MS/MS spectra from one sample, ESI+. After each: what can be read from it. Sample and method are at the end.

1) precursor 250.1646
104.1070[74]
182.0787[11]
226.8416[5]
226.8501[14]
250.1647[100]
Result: Tentative formulas, best first: C11H24NO5+ 0.09. Mass differences fit C6H10O4 to 104.1070. Low-mass fragments fit 104.1070 C5H14NO+. Often a marker: 104.1070 (choline); isomers are possible. Energy setting: 30.

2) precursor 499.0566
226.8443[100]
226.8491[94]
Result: Reads as inorganic or metal-containing ion. This scan alone may not settle the call. Energy setting: 30.

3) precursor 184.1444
60.0809[10] C3H10N+ (C6H8N2O lost)
82.0653[8] C5H8N+ (C4H10N2O lost)
84.0809[4] C5H10N+ (C4H8N2O lost)
97.0398[10] C4H5N2O+ (C5H13N lost)
97.0760[5] C5H9N2+ (C4H9NO lost)
125.0211[8]
125.0710[53] C6H9N2O+ (C3H9N lost)
148.0395[3]
166.0498[6]
184.1444[100] precursor
Result: Tentative composition C9H18N3O+. Energy setting: 30.

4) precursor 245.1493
58.0652[3] C3H8N+ (C8H13NO4 lost)
60.0809[3] C3H10N+ (C8H11NO4 lost)
70.0652[12] C4H8N+ (C7H13NO4 lost)
86.0601[5] C4H8NO+ (C7H13NO3 lost)
86.0965[21] C5H12N+ (C6H9NO4 lost)
100.0757[6] C5H10NO+ (C6H11NO3 lost)
114.0549[5] C5H8NO2+ (C6H13NO2 lost)
114.0661[3]
132.0655[35] C5H10NO3+ (C6H11NO lost)
140.0706[4] C7H10NO2+ (C4H11NO2 lost)
209.0555[2]
214.0533[2]
226.8490[2]
245.1494[100] precursor
Result: C11H21N2O4+; most likely C11H20N2O4 as [M+H]+. No structure assigned. Energy setting: 30.
Ranked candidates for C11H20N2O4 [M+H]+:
isoleucyl-hydroxyproline, CCC(C)C(N)C(=O)N1CC(O)CC1C(=O)O 9%
CC(C)CC(N)C(=O)N1CC(O)CC1C(=O)O 9%
other 82%

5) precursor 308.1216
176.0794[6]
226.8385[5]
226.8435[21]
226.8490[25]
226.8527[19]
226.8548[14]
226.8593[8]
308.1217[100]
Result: Composition C12H19N3NaO5+; not identified further. This ion alone may not settle the call. Energy setting: 30.

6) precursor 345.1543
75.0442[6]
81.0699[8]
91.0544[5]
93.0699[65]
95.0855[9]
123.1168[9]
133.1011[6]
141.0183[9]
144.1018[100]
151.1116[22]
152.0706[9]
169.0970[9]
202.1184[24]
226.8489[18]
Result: Tentative composition C16H25O8+. This ion alone may not settle the call. Much of the strong signal is not assigned to this ion. Energy setting: 30.

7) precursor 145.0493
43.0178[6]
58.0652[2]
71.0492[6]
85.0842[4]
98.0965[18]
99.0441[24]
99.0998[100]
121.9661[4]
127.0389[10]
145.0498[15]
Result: Composition C6H9O4+; not identified further. Energy setting: 30.

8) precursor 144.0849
58.0653[2]
84.0808[3]
98.0602[3]
98.0965[100] C6H12N+ (CH2S lost)
126.0741[3]
Result: Tentative composition C7H14NS+. Energy setting: 30.
